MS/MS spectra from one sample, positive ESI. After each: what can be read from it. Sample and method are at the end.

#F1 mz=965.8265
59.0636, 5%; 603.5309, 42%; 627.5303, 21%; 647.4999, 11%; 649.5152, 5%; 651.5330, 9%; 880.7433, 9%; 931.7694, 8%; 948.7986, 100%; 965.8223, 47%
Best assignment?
Ion formula probably C61H109N2O6+. Estimated probability 0.56. Retention 10.3 min.
Peak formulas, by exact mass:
- m/z 965.8223 precursor
- m/z 948.7986 C61H106NO6+ (NH3 lost)
- m/z 649.5152 C38H69N2O6+
- m/z 647.4999 C38H67N2O6+
- m/z 627.5303 C36H71N2O6+
- m/z 603.5309 C34H71N2O6+

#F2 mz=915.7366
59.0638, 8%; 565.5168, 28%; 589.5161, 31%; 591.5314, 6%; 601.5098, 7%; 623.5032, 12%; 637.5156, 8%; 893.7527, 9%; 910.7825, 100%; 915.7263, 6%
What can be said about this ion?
Composition C58H100NaO6+; not identified further. Another ion of the same compound would help confirm this. Retention 10.3 min.

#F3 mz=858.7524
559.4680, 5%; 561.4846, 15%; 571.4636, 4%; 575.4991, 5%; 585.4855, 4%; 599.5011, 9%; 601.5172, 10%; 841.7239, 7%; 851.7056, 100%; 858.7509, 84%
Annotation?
Composition C54H100NO6+; not identified further. This scan alone may not settle the call. Retention 10.1 min.

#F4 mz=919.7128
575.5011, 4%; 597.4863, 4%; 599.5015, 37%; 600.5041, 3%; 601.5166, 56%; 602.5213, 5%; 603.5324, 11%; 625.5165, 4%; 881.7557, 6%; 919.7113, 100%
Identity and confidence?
Ion formula probably C57H100KO6+. Retention 10.2 min.
Peak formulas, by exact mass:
- m/z 919.7113 precursor
- m/z 603.5324 C39H71O4+
- m/z 601.5166 C39H69O4+
- m/z 599.5015 C39H67O4+
- m/z 575.5011 C37H67O4+

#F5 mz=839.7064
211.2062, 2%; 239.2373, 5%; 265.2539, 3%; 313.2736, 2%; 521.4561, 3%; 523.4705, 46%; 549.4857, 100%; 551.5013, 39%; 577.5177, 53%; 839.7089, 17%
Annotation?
Ion formula probably C52H96NaO6+. Retention 10.3 min.
Peak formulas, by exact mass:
- m/z 839.7089 precursor
- m/z 239.2373 C16H31O+

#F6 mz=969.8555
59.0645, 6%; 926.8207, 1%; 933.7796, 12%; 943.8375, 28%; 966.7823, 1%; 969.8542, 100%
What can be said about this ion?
Ion formula probably C61H113N2O6+. Another ion of the same compound would help confirm this. Retention 10.7 min.

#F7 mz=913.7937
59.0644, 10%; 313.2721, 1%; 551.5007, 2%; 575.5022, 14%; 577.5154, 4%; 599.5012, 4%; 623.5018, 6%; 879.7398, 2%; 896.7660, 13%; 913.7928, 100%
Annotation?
Ion formula probably C57H105N2O6+. Estimated probability 0.56. Retention 10.2 min.
Peak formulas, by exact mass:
- m/z 913.7928 precursor
- m/z 896.7660 C57H102NO6+ (NH3 lost)
- m/z 623.5018 C36H67N2O6+
- m/z 577.5154 C32H69N2O6+
- m/z 551.5007 C35H67O4+

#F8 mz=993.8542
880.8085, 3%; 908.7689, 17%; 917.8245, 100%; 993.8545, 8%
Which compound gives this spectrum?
Ion formula probably C63H113N2O6+. Another ion of the same compound would help confirm this. Estimated probability 0.83. Retention 10.6 min.
Peak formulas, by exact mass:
- m/z 993.8545 precursor
- m/z 917.8245 C57H109N2O6+ (C6H4 lost)
- m/z 908.7689 C58H102NO6+ (C5H11N lost)

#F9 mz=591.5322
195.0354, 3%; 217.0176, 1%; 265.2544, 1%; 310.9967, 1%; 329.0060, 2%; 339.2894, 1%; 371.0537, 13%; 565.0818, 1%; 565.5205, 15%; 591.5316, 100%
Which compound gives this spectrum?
Ion formula probably C38H71O4+. This scan alone may not settle the call. Retention 10.7 min.

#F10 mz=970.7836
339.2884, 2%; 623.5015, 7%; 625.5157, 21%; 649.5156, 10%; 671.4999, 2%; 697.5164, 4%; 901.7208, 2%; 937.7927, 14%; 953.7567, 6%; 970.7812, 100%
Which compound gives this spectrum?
Composition C63H104NO6+; not identified further. Retention 10.0 min.

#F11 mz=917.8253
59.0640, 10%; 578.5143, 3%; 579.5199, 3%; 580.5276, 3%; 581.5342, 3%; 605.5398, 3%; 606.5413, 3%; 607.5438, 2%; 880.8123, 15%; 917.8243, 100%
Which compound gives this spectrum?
Ion formula probably C57H109N2O6+. Another ion of the same compound would help confirm this. Retention 10.6 min.

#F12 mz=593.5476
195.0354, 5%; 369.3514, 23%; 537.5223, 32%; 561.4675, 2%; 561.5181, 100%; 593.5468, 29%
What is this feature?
Likely inorganic or metal-containing ion. This scan alone may not settle the call. Estimated probability 0.78. Retention 10.7 min.

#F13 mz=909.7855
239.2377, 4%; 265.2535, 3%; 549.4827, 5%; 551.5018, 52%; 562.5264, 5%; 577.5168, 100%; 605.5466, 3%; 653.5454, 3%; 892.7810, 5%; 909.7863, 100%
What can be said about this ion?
Ion formula probably C59H105O6+. Retention 10.5 min.
Peak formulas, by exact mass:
- m/z 909.7863 precursor
- m/z 577.5168 C37H69O4+
- m/z 551.5018 C35H67O4+
- m/z 239.2377 C16H31O+

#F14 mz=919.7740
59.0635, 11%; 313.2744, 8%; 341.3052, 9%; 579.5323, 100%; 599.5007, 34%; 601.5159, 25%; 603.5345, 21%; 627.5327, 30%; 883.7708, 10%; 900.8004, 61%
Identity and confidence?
Ion formula probably C58H104NaO6+. Retention 10.5 min.
Peak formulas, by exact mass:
- m/z 601.5159 C37H70NaO4+
- m/z 341.3052 C21H41O3+
- m/z 313.2744 C19H37O3+

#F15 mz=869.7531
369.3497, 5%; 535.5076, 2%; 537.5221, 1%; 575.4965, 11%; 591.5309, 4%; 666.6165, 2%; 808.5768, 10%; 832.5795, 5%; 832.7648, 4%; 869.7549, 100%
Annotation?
Ion formula probably C56H101O6+. This scan alone may not settle the call. Retention 10.7 min.

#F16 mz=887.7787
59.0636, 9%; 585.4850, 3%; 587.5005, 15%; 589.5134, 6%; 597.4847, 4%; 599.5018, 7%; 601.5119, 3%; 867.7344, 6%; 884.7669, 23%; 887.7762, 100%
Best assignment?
Ion formula probably C55H103N2O6+. Another ion of the same compound would help confirm this. Retention 10.1 min.

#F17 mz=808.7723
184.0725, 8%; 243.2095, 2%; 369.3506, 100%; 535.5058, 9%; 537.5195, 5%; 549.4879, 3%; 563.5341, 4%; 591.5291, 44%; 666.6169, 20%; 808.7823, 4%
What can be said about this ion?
Ion formula probably C51H102NO5+. Retention 10.7 min.
Peak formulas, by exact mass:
- m/z 808.7823 precursor
- m/z 369.3506 C27H45+

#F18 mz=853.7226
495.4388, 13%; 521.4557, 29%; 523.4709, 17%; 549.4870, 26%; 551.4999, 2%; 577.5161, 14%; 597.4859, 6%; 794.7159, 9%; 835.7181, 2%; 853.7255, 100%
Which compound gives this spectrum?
Ion formula probably C55H97O6+. Retention 10.0 min.
Peak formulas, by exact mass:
- m/z 853.7255 precursor
- m/z 835.7181 C55H95O5+ (H2O lost)
- m/z 794.7159 C53H94O4+•
- m/z 597.4859 C39H65O4+
- m/z 549.4870 C35H65O4+
- m/z 523.4709 C33H63O4+
- m/z 521.4557 C33H61O4+
- m/z 495.4388 C31H59O4+

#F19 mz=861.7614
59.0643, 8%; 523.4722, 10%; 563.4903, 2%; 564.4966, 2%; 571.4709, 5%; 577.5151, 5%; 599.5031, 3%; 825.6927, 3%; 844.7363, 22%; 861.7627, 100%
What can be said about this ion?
Ion formula probably C53H101N2O6+. Estimated probability 0.61. Retention 10.1 min.
Peak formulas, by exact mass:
- m/z 861.7627 precursor
- m/z 844.7363 C53H98NO6+ (NH3 lost)
- m/z 577.5151 C32H69N2O6+
- m/z 571.4709 C32H63N2O6+
- m/z 564.4966 C35H66NO4+
- m/z 563.4903 C35H65NO4+•
- m/z 523.4722 C33H63O4+

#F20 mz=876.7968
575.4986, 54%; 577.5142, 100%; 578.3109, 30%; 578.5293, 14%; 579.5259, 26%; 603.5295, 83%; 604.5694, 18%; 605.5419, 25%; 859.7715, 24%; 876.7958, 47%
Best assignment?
Ion formula probably C55H106NO6+. Another ion of the same compound would help confirm this. Retention 10.5 min.

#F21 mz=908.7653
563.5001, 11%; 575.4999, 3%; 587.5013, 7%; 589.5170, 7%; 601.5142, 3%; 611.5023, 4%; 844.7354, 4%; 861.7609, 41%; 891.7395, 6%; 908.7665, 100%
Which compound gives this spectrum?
Ion formula probably C58H102NO6+. Estimated probability 0.61. Retention 10.1 min.
Peak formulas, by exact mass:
- m/z 908.7665 precursor
- m/z 891.7395 C58H99O6+ (NH3 lost)
- m/z 861.7609 C57H99NO4+•
- m/z 844.7354 C53H98NO6+ (C5H4 lost)
- m/z 611.5023 C40H67O4+
- m/z 589.5170 C38H69O4+
- m/z 587.5013 C38H67O4+

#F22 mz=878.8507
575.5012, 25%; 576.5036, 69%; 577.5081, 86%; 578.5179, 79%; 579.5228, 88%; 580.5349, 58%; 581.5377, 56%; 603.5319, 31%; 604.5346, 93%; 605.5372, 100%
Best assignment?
Ion formula probably C56H112NO5+. Some main peaks are unassigned, so the spectrum may be mixed. Retention 10.6 min.

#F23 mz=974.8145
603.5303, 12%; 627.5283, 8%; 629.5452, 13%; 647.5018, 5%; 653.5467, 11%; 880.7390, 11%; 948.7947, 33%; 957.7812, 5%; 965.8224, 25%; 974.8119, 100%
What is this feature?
Composition C63H108NO6+; not identified further. This scan alone may not settle the call. Retention 10.3 min.

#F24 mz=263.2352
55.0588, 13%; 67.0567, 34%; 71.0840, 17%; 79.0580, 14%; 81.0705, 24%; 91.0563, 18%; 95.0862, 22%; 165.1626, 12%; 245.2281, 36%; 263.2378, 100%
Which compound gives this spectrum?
Composition C18H31O+; not identified further. Retention 10.1 min.

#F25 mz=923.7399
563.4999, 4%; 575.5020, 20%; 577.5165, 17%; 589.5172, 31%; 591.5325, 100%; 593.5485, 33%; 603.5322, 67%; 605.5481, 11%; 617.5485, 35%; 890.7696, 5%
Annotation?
Ion formula probably C57H104KO6+. Retention 10.7 min.
Peak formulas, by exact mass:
- m/z 617.5485 C40H73O4+
- m/z 605.5481 C39H73O4+
- m/z 603.5322 C39H71O4+
- m/z 593.5485 C38H73O4+
- m/z 591.5325 C38H71O4+
- m/z 589.5172 C38H69O4+
- m/z 577.5165 C37H69O4+
- m/z 575.5020 C37H67O4+

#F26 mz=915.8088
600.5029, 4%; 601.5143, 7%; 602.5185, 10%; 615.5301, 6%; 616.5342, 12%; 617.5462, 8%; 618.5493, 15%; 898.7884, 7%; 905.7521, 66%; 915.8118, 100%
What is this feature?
Ion formula probably C57H107N2O6+. Another ion of the same compound would help confirm this. Retention 10.5 min.

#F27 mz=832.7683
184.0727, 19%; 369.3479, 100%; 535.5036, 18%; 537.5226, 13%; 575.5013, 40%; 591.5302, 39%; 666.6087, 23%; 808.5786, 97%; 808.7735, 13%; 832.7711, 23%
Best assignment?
Ion formula probably C53H102NO5+. This scan alone may not settle the call. Retention 10.7 min.

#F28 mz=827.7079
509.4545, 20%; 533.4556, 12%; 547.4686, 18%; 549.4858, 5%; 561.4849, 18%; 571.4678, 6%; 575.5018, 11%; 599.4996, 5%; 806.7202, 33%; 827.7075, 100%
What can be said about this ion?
Ion formula probably C53H95O6+. This scan alone may not settle the call. Retention 10.0 min.

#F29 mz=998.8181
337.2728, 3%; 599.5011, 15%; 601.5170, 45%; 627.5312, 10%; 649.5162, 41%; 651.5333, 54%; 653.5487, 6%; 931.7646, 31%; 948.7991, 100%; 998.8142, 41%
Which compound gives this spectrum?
Ion formula probably C65H108NO6+. This scan alone may not settle the call. Estimated probability 0.66. Retention 10.2 min.
Peak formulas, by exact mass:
- m/z 998.8142 precursor
- m/z 948.7991 C61H106NO6+ (C4H2 lost)
- m/z 931.7646 C60H101NO6+•
- m/z 653.5487 C43H73O4+
- m/z 651.5333 C43H71O4+
- m/z 649.5162 C43H69O4+
- m/z 601.5170 C39H69O4+
- m/z 599.5011 C39H67O4+

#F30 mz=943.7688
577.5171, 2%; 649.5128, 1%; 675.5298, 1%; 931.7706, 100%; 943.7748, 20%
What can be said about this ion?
Likely formula C60H104O6 ([M+Na]+, ion C60H104NaO6+). Likely class: Glycerolipids. Estimated probability 0.85. Retention 10.5 min.

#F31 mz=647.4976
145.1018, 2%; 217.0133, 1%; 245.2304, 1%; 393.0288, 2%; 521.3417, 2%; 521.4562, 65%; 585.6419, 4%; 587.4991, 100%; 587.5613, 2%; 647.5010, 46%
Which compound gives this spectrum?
Formula candidates: C38H67N2O6+, score 0.48. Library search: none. Retention 10.1 min.

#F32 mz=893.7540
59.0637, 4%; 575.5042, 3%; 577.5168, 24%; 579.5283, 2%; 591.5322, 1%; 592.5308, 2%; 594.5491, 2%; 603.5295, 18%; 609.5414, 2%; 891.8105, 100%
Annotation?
Composition C56H102NaO6+; not identified further. Another ion of the same compound would help confirm this. Retention 10.5 min.

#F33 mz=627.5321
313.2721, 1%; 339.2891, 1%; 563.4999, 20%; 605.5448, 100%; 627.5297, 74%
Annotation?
Likely inorganic or metal-containing ion. Estimated probability 0.65. Retention 10.5 min.

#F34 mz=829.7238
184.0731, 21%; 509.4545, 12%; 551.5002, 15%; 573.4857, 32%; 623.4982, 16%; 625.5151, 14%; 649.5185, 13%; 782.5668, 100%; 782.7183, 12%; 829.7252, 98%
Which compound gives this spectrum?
Ion formula probably C53H97O6+. Retention 10.2 min.

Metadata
Source: Rattus norvegicus
Preparation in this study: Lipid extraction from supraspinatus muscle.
This injection: setting: left shoulder; health: rotator cuff tear; material: supraspinatus muscle; time: 10 days after surgery
Dataset: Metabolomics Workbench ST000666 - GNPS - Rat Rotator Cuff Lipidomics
